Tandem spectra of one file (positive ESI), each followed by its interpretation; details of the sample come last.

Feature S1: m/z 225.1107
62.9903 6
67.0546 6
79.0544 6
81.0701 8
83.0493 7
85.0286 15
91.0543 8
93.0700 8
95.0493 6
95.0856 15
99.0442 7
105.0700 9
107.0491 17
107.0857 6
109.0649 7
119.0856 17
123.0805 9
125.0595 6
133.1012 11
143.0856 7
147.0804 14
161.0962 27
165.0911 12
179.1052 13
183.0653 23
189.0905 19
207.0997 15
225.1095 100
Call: Neutral losses: H2O to 207.0997, 2 H2O to 189.0905, CH2O2 to 179.1052. Small ions: 133.1012 C10H13+, 119.0856 C9H11+, 109.0649 C7H9O+, 107.0857 C8H11+, 105.0700 C8H9+, 99.0442 C5H7O2+, 95.0856 C7H11+, 95.0493 C6H7O+, 93.0700 C7H9+, 91.0543 C7H7+, 85.0286 C4H5O2+, 83.0493 C5H7O+, 81.0701 C6H9+, 79.0544 C6H7+, 67.0546 C5H7+. Possible markers: 91.0543 (benzyl or tropylium). Formula: undetermined. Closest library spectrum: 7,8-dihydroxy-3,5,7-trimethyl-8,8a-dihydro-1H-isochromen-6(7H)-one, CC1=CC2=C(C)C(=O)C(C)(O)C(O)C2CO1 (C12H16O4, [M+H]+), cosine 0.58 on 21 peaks; too weak to name it. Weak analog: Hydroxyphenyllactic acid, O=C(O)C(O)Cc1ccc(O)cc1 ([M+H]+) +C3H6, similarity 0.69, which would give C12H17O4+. RT 2.1 min.

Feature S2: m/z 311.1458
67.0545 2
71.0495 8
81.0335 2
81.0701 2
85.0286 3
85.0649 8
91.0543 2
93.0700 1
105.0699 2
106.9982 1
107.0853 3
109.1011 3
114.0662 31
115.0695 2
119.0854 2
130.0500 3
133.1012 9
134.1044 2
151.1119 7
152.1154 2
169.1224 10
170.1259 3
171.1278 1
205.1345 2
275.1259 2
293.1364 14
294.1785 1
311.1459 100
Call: Likely formula C14H24O6 ([M+Na]+, ion C14H24NaO6+). A better scan would help confirm this. (p = 0.83). RT 2.1 min.
Fragment ions: m/z 311.1459 C14H24NaO6+ (precursor); m/z 293.1364 C14H22NaO5+ (loss of H2O); m/z 169.1224 C10H17O2+ (loss of C4H7NaO4); m/z 151.1119 C10H15O+ (loss of C4H9NaO5); m/z 133.1012 C10H13+ (loss of C4H11NaO6); m/z 119.0854 C9H11+ (loss of C5H13NaO6); m/z 109.1011 C8H13+; m/z 107.0853 C8H11+; m/z 106.9982 C2H3O5+; m/z 105.0699 C8H9+; m/z 93.0700 C7H9+; m/z 91.0543 C7H7+; m/z 85.0649 C5H9O+; m/z 85.0286 C4H5O2+; m/z 81.0701 C6H9+; m/z 81.0335 C5H5O+; m/z 71.0495 C4H7O+; m/z 67.0545 C5H7+

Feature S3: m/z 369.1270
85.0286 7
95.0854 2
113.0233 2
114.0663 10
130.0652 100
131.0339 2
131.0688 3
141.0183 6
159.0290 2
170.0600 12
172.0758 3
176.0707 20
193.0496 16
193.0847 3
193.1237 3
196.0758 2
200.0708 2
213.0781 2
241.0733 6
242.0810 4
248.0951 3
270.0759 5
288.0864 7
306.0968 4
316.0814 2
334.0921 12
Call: Best ion formula, uncertain: C16H21N2O8+. A better scan would help confirm this. (p = 0.72). RT 2.1 min.
Fragment ions: m/z 334.0921 C16H16NO7+ (loss of H2O + NH3); m/z 306.0968 C15H16NO6+ (loss of CH5NO2); m/z 288.0864 C15H14NO5+ (loss of CH7NO3); m/z 270.0759 C15H12NO4+ (loss of CH9NO4); m/z 193.0496 C10H9O4+ (loss of C6H12N2O4); m/z 176.0707 C10H10NO2+ (loss of C6H11NO6); m/z 170.0600 C11H8NO+ (loss of C5H13NO7); m/z 141.0183 C6H5O4+; m/z 130.0652 C9H8N+; m/z 85.0286 C4H5O2+
Ranked candidates for C16H17NO8 [M+NH4]+: Indolylacetylglucuronide, O=C(Cc1c[nH]c2ccccc12)OC1OC(C(=O)O)C(O)C(O)C1O 0.08; O=C(O)Cc1cn(C2OC(C(=O)O)C(O)C(O)C2O)c2ccccc12 (in silico) 0.03; not listed 0.89

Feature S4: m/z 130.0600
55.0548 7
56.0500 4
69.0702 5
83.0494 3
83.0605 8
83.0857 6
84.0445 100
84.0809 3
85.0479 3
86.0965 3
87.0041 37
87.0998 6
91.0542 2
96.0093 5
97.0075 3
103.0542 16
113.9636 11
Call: Small ions: 84.0445 C4H6NO+, 83.0605 C4H7N2+. Possible markers: 84.0445 (glutamate or glutamine fragment). Formula: undetermined. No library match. RT 2.0 min.

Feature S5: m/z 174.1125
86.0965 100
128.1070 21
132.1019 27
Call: [M+H]+ of C8H15NO3; a weak lead is N-acetyl-l-leucine, CC(=O)NC(CC(C)C)C(=O)O or something close to it. Class: Carboxylic acids and derivatives. (p = 0.63). RT 2.0 min.
Fragment ions: m/z 132.1019 C6H14NO2+ (loss of C2H2O); m/z 128.1070 C7H14NO+ (loss of CH2O2); m/z 86.0965 C5H12N+ (loss of C3H4O3)
Ranked candidates for C8H15NO3 [M+H]+: N-acetyl-l-leucine, CC(=O)NC(CC(C)C)C(=O)O 0.63; N-Acetyl-allo-isoleucine, CCC(C)C(NC(C)=O)C(=O)O 0.06; N-acetyl-d-norleucine, CCCCC(NC(C)=O)C(=O)O 0.06; not listed 0.25

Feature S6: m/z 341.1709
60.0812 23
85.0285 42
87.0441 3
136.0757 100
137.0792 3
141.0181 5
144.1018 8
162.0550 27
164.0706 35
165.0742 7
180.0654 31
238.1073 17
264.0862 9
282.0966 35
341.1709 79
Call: Best ion formula, uncertain: C16H25N2O6+. (p = 0.66). RT 2.0 min.
Fragment ions: m/z 341.1709 C16H25N2O6+ (precursor); m/z 282.0966 C13H16NO6+ (loss of C3H9N); m/z 264.0862 C13H14NO5+ (loss of C3H11NO); m/z 238.1073 C12H16NO4+ (loss of C4H9NO2); m/z 180.0654 C9H10NO3+ (loss of C7H15NO3); m/z 164.0706 C9H10NO2+ (loss of C7H15NO4); m/z 162.0550 C9H8NO2+ (loss of C7H17NO4); m/z 144.1018 C7H14NO2+ (loss of C9H11NO4); m/z 141.0181 C6H5O4+; m/z 136.0757 C8H10NO+; m/z 85.0285 C4H5O2+; m/z 60.0812 C3H10N+

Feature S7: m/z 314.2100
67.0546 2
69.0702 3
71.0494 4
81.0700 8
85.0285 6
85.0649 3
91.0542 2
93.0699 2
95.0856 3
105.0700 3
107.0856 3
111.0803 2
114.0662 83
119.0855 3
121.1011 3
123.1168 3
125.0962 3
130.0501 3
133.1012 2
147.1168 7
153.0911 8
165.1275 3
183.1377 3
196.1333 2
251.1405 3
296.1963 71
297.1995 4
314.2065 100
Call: Small ions: 147.1168 C11H15+, 114.0662 C4H8N3O+, 85.0285 C4H5O2+, 81.0700 C6H9+. Formula: undetermined. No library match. RT 2.1 min.

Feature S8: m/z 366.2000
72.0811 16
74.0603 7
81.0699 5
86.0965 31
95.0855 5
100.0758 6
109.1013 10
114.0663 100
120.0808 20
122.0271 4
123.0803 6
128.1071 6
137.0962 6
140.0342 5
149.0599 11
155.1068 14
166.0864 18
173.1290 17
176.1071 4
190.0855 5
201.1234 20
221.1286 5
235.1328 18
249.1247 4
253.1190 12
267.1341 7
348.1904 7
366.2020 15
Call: Best ion formula, uncertain: C18H28N3O5+. A better scan would help confirm this. (p = 0.55). RT 2.1 min.
Fragment ions: m/z 366.2020 C18H28N3O5+ (precursor); m/z 348.1904 C18H26N3O4+ (loss of H2O); m/z 267.1341 C13H19N2O4+ (loss of C5H9NO); m/z 253.1190 C12H17N2O4+ (loss of C6H11NO); m/z 235.1328 C14H19O3+ (loss of C4H9N3O2); m/z 221.1286 C12H17N2O2+ (loss of C6H11NO3); m/z 201.1234 C9H17N2O3+ (loss of C9H11NO2); m/z 190.0855 C11H12NO2+ (loss of C7H16N2O3); m/z 173.1290 C8H17N2O2+ (loss of C10H11NO3); m/z 166.0864 C9H12NO2+; m/z 155.1068 C9H15O2+; m/z 149.0599 C9H9O2+; m/z 140.0342 C6H6NO3+; m/z 137.0962 C9H13O+; m/z 128.1071 C7H14NO+; m/z 123.0803 C8H11O+; m/z 120.0808 C8H10N+; m/z 114.0663 C4H8N3O+; m/z 109.1013 C8H13+; m/z 100.0758 C5H10NO+; m/z 95.0855 C7H11+; m/z 86.0965 C5H12N+; m/z 81.0699 C6H9+; m/z 74.0603 C3H8NO+; m/z 72.0811 C4H10N+
Ranked candidates for C18H27N3O5 [M+H]+: Phe-Ser-Leu, CC(C)CC(NC(=O)C(CO)NC(=O)C(N)Cc1ccccc1)C(=O)O 0.18; Phe-Ser-Ile, CCC(C)C(NC(=O)C(CO)NC(=O)C(N)Cc1ccccc1)C(=O)O 0.04; not listed 0.78

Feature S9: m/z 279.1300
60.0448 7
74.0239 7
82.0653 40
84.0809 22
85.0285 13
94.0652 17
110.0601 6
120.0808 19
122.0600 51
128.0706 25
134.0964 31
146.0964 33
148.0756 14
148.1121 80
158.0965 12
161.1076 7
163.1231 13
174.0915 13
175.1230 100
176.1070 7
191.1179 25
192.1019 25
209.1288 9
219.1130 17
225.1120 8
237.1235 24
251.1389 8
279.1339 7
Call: Best ion formula, uncertain: C12H20N2NaO4+. A better scan would help confirm this. (p = 0.64). RT 2.1 min.
Fragment ions: m/z 279.1339 C12H20N2NaO4+ (precursor); m/z 237.1235 C12H17N2O3+ (loss of H3NaO); m/z 225.1120 C12H17O4+ (loss of H3N2Na); m/z 219.1130 C12H15N2O2+ (loss of H5NaO2); m/z 209.1288 C11H17N2O2+ (loss of CH3NaO2); m/z 192.1019 C11H14NO2+ (loss of CH6NNaO2); m/z 191.1179 C11H15N2O+ (loss of CH5NaO3); m/z 176.1070 C11H14NO+ (loss of CH6NNaO3); m/z 175.1230 C11H15N2+ (loss of CH5NaO4); m/z 174.0915 C11H12NO+ (loss of CH8NNaO3); m/z 163.1231 C10H15N2+ (loss of C2H5NaO4); m/z 161.1076 C10H13N2+ (loss of C2H7NaO4); m/z 158.0965 C11H12N+ (loss of CH8NNaO4); m/z 148.1121 C10H14N+ (loss of C2H6NNaO4); m/z 148.0756 C9H10NO+ (loss of C3H10NNaO3); m/z 146.0964 C10H12N+ (loss of C2H8NNaO4); m/z 134.0964 C9H12N+ (loss of C3H8NNaO4); m/z 128.0706 C6H10NO2+ (loss of C6H10NNaO2); m/z 122.0600 C7H8NO+ (loss of C5H12NNaO3); m/z 120.0808 C8H10N+ (loss of C4H10NNaO4); m/z 110.0601 C6H8NO+ (loss of C6H12NNaO3); m/z 94.0652 C6H8N+ (loss of C6H12NNaO4); m/z 85.0285 C4H5O2+ (loss of C8H15N2NaO2); m/z 84.0809 C5H10N+ (loss of C7H10NNaO4); m/z 82.0653 C5H8N+ (loss of C7H12NNaO4); m/z 74.0239 C2H4NO2+; m/z 60.0448 C2H6NO+

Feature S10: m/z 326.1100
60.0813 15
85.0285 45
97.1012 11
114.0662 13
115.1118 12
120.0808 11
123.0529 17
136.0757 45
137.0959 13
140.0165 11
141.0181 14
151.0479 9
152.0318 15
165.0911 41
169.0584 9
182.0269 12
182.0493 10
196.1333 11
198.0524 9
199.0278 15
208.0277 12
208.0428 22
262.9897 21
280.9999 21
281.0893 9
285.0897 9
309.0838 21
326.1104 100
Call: [M+Na]+ of C15H17N3O4; a weak lead is indol-3-ylacetylglutamine, NC(=O)CCC(NC(=O)Cc1c[nH]c2ccccc12)C(=O)O or something close to it. Class: Carboxylic acids and derivatives. (p = 0.50). RT 2.1 min.
Fragment ions: m/z 326.1104 C15H17N3NaO4+ (precursor); m/z 309.0838 C15H14N2NaO4+ (loss of NH3); m/z 281.0893 C14H14N2NaO3+ (loss of CH3NO); m/z 198.0524 C10H9NNaO2+ (loss of C5H8N2O2); m/z 169.0584 C5H10N2NaO3+ (loss of C10H7NO); m/z 165.0911 C10H13O2+ (loss of C5H4N3NaO2); m/z 152.0318 C5H7NNaO3+ (loss of C10H10N2O); m/z 151.0479 C5H8N2NaO2+ (loss of C10H9NO2); m/z 141.0181 C6H5O4+ (loss of C9H12N3Na); m/z 137.0959 C9H13O+ (loss of C6H4N3NaO3); m/z 136.0757 C8H10NO+ (loss of C7H7N2NaO3); m/z 123.0529 C4H8N2NaO+; m/z 120.0808 C8H10N+; m/z 114.0662 C4H8N3O+; m/z 97.1012 C7H13+; m/z 85.0285 C4H5O2+; m/z 60.0813 C3H10N+
Ranked candidates for C15H17N3O4 [M+Na]+: indol-3-ylacetylglutamine, NC(=O)CCC(NC(=O)Cc1c[nH]c2ccccc12)C(=O)O 0.39; not listed 0.61

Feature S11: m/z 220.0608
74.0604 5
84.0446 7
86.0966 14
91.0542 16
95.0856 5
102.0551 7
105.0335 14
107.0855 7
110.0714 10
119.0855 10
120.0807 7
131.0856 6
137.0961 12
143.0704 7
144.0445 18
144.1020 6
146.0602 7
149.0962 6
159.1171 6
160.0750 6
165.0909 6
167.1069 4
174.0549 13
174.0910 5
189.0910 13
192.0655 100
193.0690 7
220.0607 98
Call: Likely formula C11H9NO4 ([M+H]+, ion C11H10NO4+). (p = 0.89). RT 2.0 min.
Fragment ions: m/z 220.0607 C11H10NO4+ (precursor); m/z 192.0655 C10H10NO3+ (loss of CO); m/z 174.0549 C10H8NO2+ (loss of CH2O2); m/z 146.0602 C9H8NO+ (loss of C2H2O3); m/z 144.0445 C9H6NO+ (loss of C2H4O3); m/z 120.0807 C8H10N+ (loss of C3O4); m/z 105.0335 C7H5O+ (loss of C4H5NO3); m/z 91.0542 C7H7+ (loss of C4H3NO4); m/z 84.0446 C4H6NO+ (loss of C7H4O3)
Ranked candidates for C11H9NO4 [M+H]+: 4-hydroxy-8-methoxyquinoline-2-carboxylic acid, COc1cccc2c(O)cc(C(=O)O)nc12 0.15; COc1cc(C(=O)O)nc2c(O)cccc12 0.09; not listed 0.76

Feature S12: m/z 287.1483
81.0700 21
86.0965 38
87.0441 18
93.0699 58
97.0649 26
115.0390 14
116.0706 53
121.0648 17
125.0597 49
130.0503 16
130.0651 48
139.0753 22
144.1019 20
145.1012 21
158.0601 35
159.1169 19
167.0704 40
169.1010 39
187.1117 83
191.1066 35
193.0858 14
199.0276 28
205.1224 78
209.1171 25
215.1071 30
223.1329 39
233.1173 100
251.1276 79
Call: Neutral losses: 2 H2O to 251.1276, 3 H2O to 233.1173, CH2O2 + H2O to 223.1329. Small ions: 159.1169 C12H15+, 145.1012 C11H13+, 130.0651 C9H8N+, 121.0648 C8H9O+, 116.0706 C5H10NO2+, 115.0390 C5H7O3+, 97.0649 C6H9O+, 93.0699 C7H9+, 87.0441 C4H7O2+, 86.0965 C5H12N+, 81.0700 C6H9+. Possible markers: 130.0651 (indole methylene), 86.0965 (leucine or isoleucine immonium). Formula: undetermined. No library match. RT 2.0 min.

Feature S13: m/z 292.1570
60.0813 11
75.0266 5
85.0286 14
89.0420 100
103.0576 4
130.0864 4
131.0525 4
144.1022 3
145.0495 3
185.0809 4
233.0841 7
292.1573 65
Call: Best ion formula, uncertain: C13H26NO4S+. A better scan would help confirm this. (p = 0.75). RT 2.0 min.
Fragment ions: m/z 292.1573 C13H26NO4S+ (precursor); m/z 233.0841 C10H17O4S+ (loss of C3H9N); m/z 185.0809 C9H13O4+ (loss of C4H13NS); m/z 130.0864 C6H12NO2+ (loss of C7H14O2S); m/z 103.0576 C5H11S+ (loss of C8H15NO4); m/z 89.0420 C4H9S+; m/z 85.0286 C4H5O2+; m/z 75.0266 C3H7S+; m/z 60.0813 C3H10N+

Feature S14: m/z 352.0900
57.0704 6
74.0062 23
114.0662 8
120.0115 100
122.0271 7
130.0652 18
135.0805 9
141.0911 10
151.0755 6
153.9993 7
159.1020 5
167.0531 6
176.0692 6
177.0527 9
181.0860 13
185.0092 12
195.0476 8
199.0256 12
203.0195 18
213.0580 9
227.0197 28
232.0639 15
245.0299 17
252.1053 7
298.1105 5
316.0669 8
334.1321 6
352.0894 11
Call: Small ions: 159.1020 C8H15O3+, 141.0911 C8H13O2+, 135.0805 C9H11O+, 130.0652 C9H8N+, 114.0662 C4H8N3O+, 57.0704 C4H9+. Possible markers: 130.0652 (indole methylene). Formula: undetermined. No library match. RT 2.0 min.

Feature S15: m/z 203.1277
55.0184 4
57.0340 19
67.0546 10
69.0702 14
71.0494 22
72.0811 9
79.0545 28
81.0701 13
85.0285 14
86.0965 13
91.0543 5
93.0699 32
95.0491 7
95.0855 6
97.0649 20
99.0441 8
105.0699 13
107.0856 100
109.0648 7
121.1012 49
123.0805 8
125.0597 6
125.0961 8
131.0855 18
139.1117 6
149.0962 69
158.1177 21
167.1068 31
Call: Neutral losses: 2 H2O to 167.1068, 3 H2O to 149.0962. Small ions: 158.1177 C8H16NO2+, 99.0441 C5H7O2+, 97.0649 C6H9O+, 95.0855 C7H11+, 86.0965 C5H12N+, 85.0285 C4H5O2+, 81.0701 C6H9+, 72.0811 C4H10N+, 71.0494 C4H7O+, 69.0702 C5H9+, 67.0546 C5H7+, 57.0340 C3H5O+. Formula: undetermined. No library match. RT 2.1 min.

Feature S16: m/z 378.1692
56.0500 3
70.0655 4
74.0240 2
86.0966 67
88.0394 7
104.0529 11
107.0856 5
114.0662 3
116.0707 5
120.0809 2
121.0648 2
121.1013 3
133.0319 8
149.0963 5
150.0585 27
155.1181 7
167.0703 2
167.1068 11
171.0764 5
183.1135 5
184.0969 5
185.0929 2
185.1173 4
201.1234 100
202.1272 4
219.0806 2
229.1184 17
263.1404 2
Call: [M+H]+ of C15H27N3O6S; a weak lead is Asp-Leu-Met, CSCCC(NC(=O)C(CC(C)C)NC(=O)C(N)CC(=O)O)C(=O)O or something close to it. Class: Polypeptides. (p = 0.52). RT 2.0 min.
Fragment ions: m/z 229.1184 C10H17N2O4+ (loss of C5H11NO2S); m/z 201.1234 C9H17N2O3+ (loss of C6H11NO3S); m/z 184.0969 C9H14NO3+ (loss of C6H14N2O3S); m/z 183.1135 C9H15N2O2+ (loss of C6H13NO4S); m/z 171.0764 C7H11N2O3+; m/z 167.1068 C10H15O2+; m/z 155.1181 C8H15N2O+; m/z 150.0585 C5H12NO2S+; m/z 149.0963 C10H13O+; m/z 133.0319 C5H9O2S+; m/z 116.0707 C5H10NO2+; m/z 107.0856 C8H11+; m/z 104.0529 C4H10NS+; m/z 88.0394 C3H6NO2+; m/z 86.0966 C5H12N+; m/z 70.0655 C4H8N+
Ranked candidates for C15H27N3O6S [M+H]+: Asp-Leu-Met, CSCCC(NC(=O)C(CC(C)C)NC(=O)C(N)CC(=O)O)C(=O)O 0.18; Asp-Ile-Met, CCC(C)C(NC(=O)C(N)CC(=O)O)C(=O)NC(CCSC)C(=O)O 0.05; not listed 0.77

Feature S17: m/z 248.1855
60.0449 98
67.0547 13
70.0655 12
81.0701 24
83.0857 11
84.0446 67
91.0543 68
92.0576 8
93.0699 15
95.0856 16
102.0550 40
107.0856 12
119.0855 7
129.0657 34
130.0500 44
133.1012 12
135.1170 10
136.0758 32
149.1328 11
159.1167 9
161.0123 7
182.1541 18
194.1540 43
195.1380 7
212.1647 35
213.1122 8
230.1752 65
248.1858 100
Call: A weak lead: SPB 12:1;O4, C12H25NO4, [M+H]+. (p = 0.56). RT 2.1 min.
Fragment ions: m/z 248.1858 C12H26NO4+ (precursor); m/z 230.1752 C12H24NO3+ (loss of H2O); m/z 212.1647 C12H22NO2+ (loss of 2 H2O); m/z 195.1380 C12H19O2+ (loss of 2 H2O + NH3); m/z 194.1540 C12H20NO+ (loss of 3 H2O); m/z 182.1541 C11H20NO+ (loss of CH6O3); m/z 159.1167 C12H15+ (loss of H11NO4); m/z 149.1328 C11H17+ (loss of CH9NO4); m/z 136.0758 C8H10NO+ (loss of C4H16O3); m/z 135.1170 C10H15+ (loss of C2H11NO4); m/z 133.1012 C10H13+ (loss of C2H13NO4); m/z 130.0500 C5H8NO3+ (loss of C7H18O); m/z 119.0855 C9H11+ (loss of C3H15NO4); m/z 107.0856 C8H11+ (loss of C4H15NO4); m/z 102.0550 C4H8NO2+ (loss of C8H18O2); m/z 95.0856 C7H11+ (loss of C5H15NO4); m/z 93.0699 C7H9+ (loss of C5H17NO4); m/z 91.0543 C7H7+ (loss of C5H19NO4); m/z 84.0446 C4H6NO+ (loss of C8H20O3); m/z 83.0857 C6H11+ (loss of C6H15NO4); m/z 81.0701 C6H9+ (loss of C6H17NO4); m/z 70.0655 C4H8N+ (loss of C8H18O4); m/z 67.0547 C5H7+ (loss of C7H19NO4); m/z 60.0449 C2H6NO+ (loss of C10H20O3)

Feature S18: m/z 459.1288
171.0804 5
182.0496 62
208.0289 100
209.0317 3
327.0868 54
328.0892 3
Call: Likely CSc1nc(NC(=O)NC(C(=O)O)C(C)O)c2ncn(C3OC(CO)C(O)C3O)c2n1 (C16H22N6O8S, [M+H]+). Class: Purine nucleosides. (p = 0.74). RT 2.1 min.
Fragment ions: m/z 327.0868 C11H15N6O4S+ (*n1cnc2c(NC(=O)NC(C(=O)O)C(C)O)nc(SC)nc21); m/z 208.0289 C7H6N5OS+; m/z 182.0496 C6H8N5S+; m/z 171.0804 C12H11O+
Ranked candidates for C16H22N6O8S [M+H]+: CSc1nc(NC(=O)NC(C(=O)O)C(C)O)c2ncn(C3OC(CO)C(O)C3O)c2n1 0.74; not listed 0.26

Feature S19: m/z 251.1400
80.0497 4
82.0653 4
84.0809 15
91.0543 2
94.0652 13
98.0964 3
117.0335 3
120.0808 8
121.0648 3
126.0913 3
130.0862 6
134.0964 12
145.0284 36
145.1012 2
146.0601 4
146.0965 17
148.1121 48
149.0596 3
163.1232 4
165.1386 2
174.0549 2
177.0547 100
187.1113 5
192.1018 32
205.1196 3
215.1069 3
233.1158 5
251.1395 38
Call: Best ion formula, uncertain: C13H19N2O3+. (p = 0.67). RT 2.0 min.
Fragment ions: m/z 251.1395 C13H19N2O3+ (precursor); m/z 192.1018 C11H14NO2+ (loss of C2H5NO); m/z 177.0547 C10H9O3+ (loss of C3H10N2); m/z 163.1232 C10H15N2+ (loss of C3H4O3); m/z 148.1121 C10H14N+ (loss of C3H5NO3); m/z 146.0965 C10H12N+ (loss of C3H7NO3); m/z 134.0964 C9H12N+ (loss of C4H7NO3); m/z 130.0862 C6H12NO2+ (loss of C7H7NO); m/z 120.0808 C8H10N+ (loss of C5H9NO3); m/z 94.0652 C6H8N+ (loss of C7H11NO3); m/z 84.0809 C5H10N+ (loss of C8H9NO3)
Ranked candidates for C13H18N2O3 [M+H]+: COc1cc(C=CC(=O)NCCCN)ccc1O 0.33; not listed 0.67

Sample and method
Sample origin: Homo sapiens
Instrument: Q Exactive
Study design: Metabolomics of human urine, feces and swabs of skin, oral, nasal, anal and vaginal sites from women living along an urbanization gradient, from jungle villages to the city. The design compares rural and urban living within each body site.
Material: urine
Extract: methanol
Method: C18 positive ESI, Q Exactive
Clinical group: healthy
Project: Amerindians UrbanizationGradient
